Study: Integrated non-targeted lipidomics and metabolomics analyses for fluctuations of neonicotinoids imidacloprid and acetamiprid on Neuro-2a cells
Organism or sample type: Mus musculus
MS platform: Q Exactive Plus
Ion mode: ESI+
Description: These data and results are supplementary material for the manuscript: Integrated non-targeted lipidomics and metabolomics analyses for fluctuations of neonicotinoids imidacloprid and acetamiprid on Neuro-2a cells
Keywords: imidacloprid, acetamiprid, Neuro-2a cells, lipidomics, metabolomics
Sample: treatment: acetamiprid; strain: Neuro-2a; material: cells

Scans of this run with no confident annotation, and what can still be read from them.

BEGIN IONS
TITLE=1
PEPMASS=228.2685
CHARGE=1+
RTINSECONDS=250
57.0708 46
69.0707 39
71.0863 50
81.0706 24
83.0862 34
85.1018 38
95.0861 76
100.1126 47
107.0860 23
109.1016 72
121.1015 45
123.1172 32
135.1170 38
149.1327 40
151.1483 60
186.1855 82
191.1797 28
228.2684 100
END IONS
Best ion formula, uncertain: C15H34N+.

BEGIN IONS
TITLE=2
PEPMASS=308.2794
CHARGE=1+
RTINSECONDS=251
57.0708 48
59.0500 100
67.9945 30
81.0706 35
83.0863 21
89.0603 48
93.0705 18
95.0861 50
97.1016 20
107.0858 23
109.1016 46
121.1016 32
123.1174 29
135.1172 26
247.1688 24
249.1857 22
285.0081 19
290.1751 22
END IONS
Low-mass fragments fit 107.0858 C8H11+, 97.1016 C7H13+, 95.0861 C7H11+, 93.0705 C7H9+, 89.0603 C4H9O2+, 83.0863 C6H11+, 81.0706 C6H9+, 59.0500 C3H7O+, 57.0708 C4H9+. Often a marker: 89.0603 (polyethylene glycol unit); isomers are possible. No confident formula. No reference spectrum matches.

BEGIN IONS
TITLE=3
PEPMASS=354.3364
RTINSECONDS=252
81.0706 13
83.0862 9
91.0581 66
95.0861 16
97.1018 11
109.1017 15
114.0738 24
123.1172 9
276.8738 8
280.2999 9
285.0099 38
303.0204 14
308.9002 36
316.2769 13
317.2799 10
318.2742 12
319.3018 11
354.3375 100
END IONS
Low-mass fragments fit 123.1172 C9H15+, 109.1017 C8H13+, 97.1018 C7H13+, 95.0861 C7H11+, 83.0862 C6H11+, 81.0706 C6H9+. No confident formula. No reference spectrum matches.

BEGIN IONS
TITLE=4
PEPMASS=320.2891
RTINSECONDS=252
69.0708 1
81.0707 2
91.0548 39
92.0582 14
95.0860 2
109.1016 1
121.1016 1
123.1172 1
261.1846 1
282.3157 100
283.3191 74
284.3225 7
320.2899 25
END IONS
Best ion formula, uncertain: C19H41ClN+. What was isolated is the M+2 isotope of that ion.

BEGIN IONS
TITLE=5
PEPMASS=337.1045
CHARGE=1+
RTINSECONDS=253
57.0708 38 C4H9+
69.0707 58 C5H9+
71.0863 37 C5H11+
81.0705 63 C6H9+
83.0862 98 C6H11+
95.0861 92 C7H11+
97.0654 31 C6H9O+
97.1017 100 C7H13+
100.0762 30
109.1016 73 C8H13+
111.1172 52
114.0917 40
121.1014 54 C9H13+
123.1173 45
135.1171 71 C10H15+
149.1326 39
303.3046 31
337.1048 69 C18H18NaO5+ (precursor)
END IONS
Tentatively Diethylene glycol dibenzoate, O=C(OCCOCCOC(=O)c1ccccc1)c1ccccc1 (C18H18O5, [M+Na]+). The call may need more than this one scan.
Chance of each structure for C18H18O5 [M+Na]+: 51% Diethylene glycol dibenzoate, O=C(OCCOCCOC(=O)c1ccccc1)c1ccccc1 | 49% not listed

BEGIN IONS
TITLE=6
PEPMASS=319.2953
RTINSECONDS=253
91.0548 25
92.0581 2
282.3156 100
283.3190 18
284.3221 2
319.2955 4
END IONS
Ion formula C19H41ClN+; adduct and structure open. What was isolated is the M+1 isotope of that ion.

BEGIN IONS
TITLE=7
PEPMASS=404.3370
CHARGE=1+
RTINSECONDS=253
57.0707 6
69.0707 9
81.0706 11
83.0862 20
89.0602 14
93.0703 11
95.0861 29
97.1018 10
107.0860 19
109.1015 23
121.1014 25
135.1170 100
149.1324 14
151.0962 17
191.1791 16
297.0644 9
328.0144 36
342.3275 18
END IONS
Low-mass fragments fit 149.1324 C11H17+, 135.1170 C10H15+, 121.1014 C9H13+, 109.1015 C8H13+, 107.0860 C8H11+, 97.1018 C7H13+, 95.0861 C7H11+, 93.0703 C7H9+, 89.0602 C4H9O2+, 83.0862 C6H11+, 81.0706 C6H9+, 69.0707 C5H9+, 57.0707 C4H9+. No confident formula. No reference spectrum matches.

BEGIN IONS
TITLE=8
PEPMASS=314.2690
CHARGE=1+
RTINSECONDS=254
57.0707 20 C4H9+
69.0706 19 C5H9+
72.0817 37
81.0706 31 C6H9+
83.0862 24 C6H11+
91.0547 18 C7H7+
95.0860 41 C7H11+
97.1016 22 C7H13+
109.1016 36 C8H13+
121.1016 27 C9H13+
135.1169 21 C10H15+
159.9690 19
161.9697 40
268.2640 40 C17H34NO+
282.2793 31
296.2588 21 C18H34NO2+
296.2946 100
297.2978 24
END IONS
Ion formula C18H36NO3+; adduct and structure open.

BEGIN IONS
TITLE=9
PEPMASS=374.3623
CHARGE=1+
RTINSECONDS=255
88.0763 2 C4H10NO+
98.1063 1
102.0919 1
150.1125 1
312.2916 2 C19H38NO2+
312.3258 38 C20H42NO+
313.2944 1
313.3287 6
356.3535 3 C22H46NO2+
357.3561 1
374.3629 100 C22H48NO3+ (precursor)
END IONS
Likely 2-[hexadecyl-[2-(2-hydroxyethoxy)ethyl]amino]ethanol, CCCCCCCCCCCCCCCCN(CCO)CCOCCO or a close isomer (C22H47NO3, [M+H]+).
Chance of each structure for C22H47NO3 [M+H]+: 71% 2-[hexadecyl-[2-(2-hydroxyethoxy)ethyl]amino]ethanol, CCCCCCCCCCCCCCCCN(CCO)CCOCCO | 29% not listed

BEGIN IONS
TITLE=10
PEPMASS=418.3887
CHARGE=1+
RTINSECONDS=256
57.0707 2
71.0864 2
95.0860 1
98.1070 1
119.0859 3 C9H11+
120.0891 2
132.1020 2
146.1176 1
149.0237 2
251.0471 6
307.1101 6
312.3260 8 C20H42NO+
322.3104 12 C21H40NO+
356.3525 45 C22H46NO2+
357.3148 1
357.3556 8
363.1728 2
418.3895 100 C24H52NO4+ (precursor)
END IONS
Best ion formula, uncertain: C24H52NO4+. Another ion of the same compound would help confirm this.

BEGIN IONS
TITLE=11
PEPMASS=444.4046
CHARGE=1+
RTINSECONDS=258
73.0292 4 C3H5O2+
74.0973 2 C4H12N+
80.9486 3
88.0762 2 C4H10NO+
89.0605 3
109.1016 2 C8H13+
132.1020 5 C6H14NO2+
167.1045 5
169.1204 5
189.0160 8
315.1201 4
317.1362 8
338.3418 12 C22H44NO+
339.3438 2
382.3680 46 C24H48NO2+
383.3712 11
398.1845 2
444.4052 100 C26H54NO4+ (precursor)
END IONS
Best ion formula, uncertain: C26H54NO4+. The call may need more than this one scan.
Chance of each structure for C26H53NO4 [M+H]+: 35% CCCCCCCCC=CCCCCCCCCN(CCOCCO)CCOCCO | 65% not listed

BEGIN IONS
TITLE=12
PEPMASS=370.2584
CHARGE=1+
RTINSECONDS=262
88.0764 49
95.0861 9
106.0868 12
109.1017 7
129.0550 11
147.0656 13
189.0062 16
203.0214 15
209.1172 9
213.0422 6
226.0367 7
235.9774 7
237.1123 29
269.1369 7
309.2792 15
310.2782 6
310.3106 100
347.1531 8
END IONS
Best ion formula, uncertain: C20H36NO5+. A better scan would help confirm this. Some main peaks are unassigned, so the spectrum may be mixed.

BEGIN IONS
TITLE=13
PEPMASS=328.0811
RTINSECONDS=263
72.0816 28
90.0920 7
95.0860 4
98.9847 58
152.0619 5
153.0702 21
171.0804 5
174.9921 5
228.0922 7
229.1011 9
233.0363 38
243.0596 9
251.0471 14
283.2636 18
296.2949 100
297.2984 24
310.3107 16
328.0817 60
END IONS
Low-mass fragments fit 90.0920 C4H12NO+, 72.0816 C4H10N+. No confident formula. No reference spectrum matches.

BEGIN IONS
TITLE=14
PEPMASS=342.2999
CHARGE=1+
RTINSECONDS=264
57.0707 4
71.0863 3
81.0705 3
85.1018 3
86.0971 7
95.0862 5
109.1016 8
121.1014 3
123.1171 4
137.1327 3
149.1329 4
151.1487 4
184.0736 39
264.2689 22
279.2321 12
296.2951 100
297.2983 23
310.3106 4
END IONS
Precursor loses CH2O2 to 296.2951. Low-mass fragments fit 109.1016 C8H13+, 95.0862 C7H11+, 86.0971 C5H12N+. No confident formula. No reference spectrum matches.

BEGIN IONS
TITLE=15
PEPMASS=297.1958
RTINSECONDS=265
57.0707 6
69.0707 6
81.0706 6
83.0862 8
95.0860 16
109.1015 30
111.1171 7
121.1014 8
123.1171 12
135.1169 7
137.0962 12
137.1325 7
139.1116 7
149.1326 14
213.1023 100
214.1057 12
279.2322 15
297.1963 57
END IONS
Formula candidates: C19H25N2O+ (score 0.56, explains 89%). Top candidate: [M+H]+ of C19H24N2O. If C19H25N2O+: assigned ions: 213.1023 C13H13N2O+, 149.1326 C11H17+, 139.1116 C9H15O+, 137.1325 C10H17+, 137.0962 C9H13O+, 135.1169 C10H15+, 123.1171 C9H15+, 121.1014 C9H13+, 111.1171 C8H15+, 109.1015 C8H13+, 95.0860 C7H11+, 83.0862 C6H11+, 81.0706 C6H9+, 69.0707 C5H9+, 57.0707 C4H9+. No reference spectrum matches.

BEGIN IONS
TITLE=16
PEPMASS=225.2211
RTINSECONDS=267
57.0707 36 C4H9+
69.0706 28 C5H9+
71.0499 62 C4H7O+
81.0705 33 C6H9+
83.0862 24 C6H11+
85.0654 74 C5H9O+
93.0704 32 C7H9+
95.0861 48 C7H11+
97.1017 20 C7H13+
109.1015 43 C8H13+
121.0651 37
123.1171 30 C9H15+
155.9748 74
156.9838 30
165.0548 100
177.9566 62
197.1901 20 C13H25O+
200.9725 57
END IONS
Ion C15H29O+, likely [M+H]+ of C15H28O; structure open.

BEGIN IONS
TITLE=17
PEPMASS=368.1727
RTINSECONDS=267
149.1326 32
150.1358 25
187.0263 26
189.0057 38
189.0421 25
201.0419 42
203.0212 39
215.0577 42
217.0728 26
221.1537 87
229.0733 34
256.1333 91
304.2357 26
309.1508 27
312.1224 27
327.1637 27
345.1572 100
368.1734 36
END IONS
Low-mass fragments fit 149.1326 C11H17+. No confident formula. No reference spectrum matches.

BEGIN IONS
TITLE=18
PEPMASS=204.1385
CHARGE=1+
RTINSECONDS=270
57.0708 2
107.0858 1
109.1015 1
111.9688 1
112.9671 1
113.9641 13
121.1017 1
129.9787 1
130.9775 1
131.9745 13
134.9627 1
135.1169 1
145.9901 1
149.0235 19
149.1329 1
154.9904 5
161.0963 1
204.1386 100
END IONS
Low-mass fragments fit 121.1017 C9H13+, 57.0708 C4H9+. No confident formula. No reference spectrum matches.

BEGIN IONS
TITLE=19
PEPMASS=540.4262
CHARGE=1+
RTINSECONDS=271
62.0608 3
81.0705 7 C6H9+
84.0815 2
89.0602 3
95.0863 2
98.1067 1
102.0917 12 C5H12NO+
123.1172 37 C9H15+
124.1205 3
133.0864 1
283.2634 25 C18H35O2+
284.2669 3
300.2897 2
340.3212 100 C21H42NO2+
341.3246 15
366.3368 5 C23H44NO2+
371.1628 1
540.4277 5 C31H58NO6+ (precursor)
END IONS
Ion C31H58NO6+, likely [M+H]+ of C31H57NO6; structure open.
Chance of each structure for C31H57NO6 [M+H]+: 23% CCCCCCCCCCCCCCCC(=O)OCCN1C(C)(C)CC(OC(=O)CCC(=O)O)CC1(C)C (in silico) | 77% not listed

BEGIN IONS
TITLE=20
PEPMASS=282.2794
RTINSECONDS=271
57.0707 23 C4H9+
69.0707 35 C5H9+
81.0706 32 C6H9+
83.0862 56 C6H11+
95.0861 46 C7H11+
97.1017 52 C7H13+
109.1016 32 C8H13+
111.1172 35 C8H15+
114.0918 27 C6H12NO+
121.1015 31 C9H13+
135.1170 34 C10H15+
149.1327 28 C11H17+
231.8998 100
236.8787 57
247.2425 23 C18H31+
254.9161 26
259.8949 46
282.2793 58 C18H36NO+ (precursor)
END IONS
Ion formula C18H36NO+; adduct and structure open.

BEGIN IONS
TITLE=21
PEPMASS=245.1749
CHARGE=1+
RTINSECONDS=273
57.0708 9 C4H9+
87.0448 25 C4H7O2+
95.0861 5 C7H11+
109.1017 5 C8H13+
115.0394 100 C5H7O3+
116.0426 5
119.0859 6 C9H11+
121.1017 7 C9H13+
123.1175 5 C9H15+
129.0552 5 C6H9O3+
133.0499 21 C5H9O4+
133.1015 6 C10H13+
135.1175 5 C10H15+
147.1170 5 C11H15+
161.1326 6 C12H17+
175.1479 5
180.9556 5
189.1642 5
END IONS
Ion C13H25O4+, likely [M+H]+ of C13H24O4; structure open.

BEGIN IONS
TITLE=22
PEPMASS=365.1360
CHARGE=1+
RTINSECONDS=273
57.0706 1 C4H9+
69.0705 1 C5H9+
81.0706 1 C6H9+
83.0861 2 C6H11+
95.0859 1 C7H11+
97.1015 1 C7H13+
109.1015 3 C8H13+
121.1012 1 C9H13+
123.1173 2 C9H15+
133.1012 1 C10H13+
149.1324 2 C11H17+
203.0533 1
243.0995 11 C13H16NaO3+
323.1309 1
342.1599 4
343.1562 10
349.2737 2
365.1363 100 C20H22NaO5+ (precursor)
END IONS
Ion C20H22NaO5+, likely [M+Na]+ of C20H22O5; structure open.

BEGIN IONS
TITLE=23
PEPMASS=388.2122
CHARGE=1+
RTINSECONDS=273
81.0705 7 C6H9+
89.0603 30
95.0864 14 C7H11+
98.1060 24
105.0341 15 C7H5O+
121.1015 7 C9H13+
127.0370 18
133.0864 21
134.0450 20
163.0757 100 C10H11O2+
164.0788 7
184.8894 5
189.0165 19
219.9913 7
233.8999 8
238.0017 11
275.0529 47
326.3337 39
END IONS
Ion C22H30NO5+, likely [M+NH4]+ of C22H26O5; structure open.

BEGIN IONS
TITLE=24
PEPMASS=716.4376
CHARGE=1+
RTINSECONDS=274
87.0448 9 C4H7O2+
89.0604 69
105.0704 100 C8H9+
106.0736 5
107.0707 3
121.0652 20 C8H9O+
130.0865 6
131.0709 3
131.0857 8 C10H11+
133.0862 48
147.0806 21 C10H11O+
149.0964 7 C10H13O+
165.0912 6 C10H13O2+
177.1125 5
184.0737 16 C9H12O4+•
225.1276 24 C16H17O+
226.1316 4
269.1548 7 C18H21O2+
END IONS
Best ion formula, uncertain: C40H62NO10+.

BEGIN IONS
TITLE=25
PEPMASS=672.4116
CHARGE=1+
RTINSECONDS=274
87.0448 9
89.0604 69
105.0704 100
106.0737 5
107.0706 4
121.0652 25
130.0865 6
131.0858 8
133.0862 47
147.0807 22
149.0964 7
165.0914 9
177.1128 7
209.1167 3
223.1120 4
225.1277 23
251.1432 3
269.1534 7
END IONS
Formula candidates: C38H58NO9+ (score 0.58, explains 95%). If C38H58NO9+: fragment formulas: 269.1534 C18H21O2+, 225.1277 C16H17O+, 165.0914 C10H13O2+, 149.0964 C10H13O+, 147.0807 C10H11O+, 131.0858 C10H11+, 130.0865 C6H12NO2+, 121.0652 C8H9O+, 107.0706 C4H11O3+, 105.0704 C8H9+, 87.0448 C4H7O2+. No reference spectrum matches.
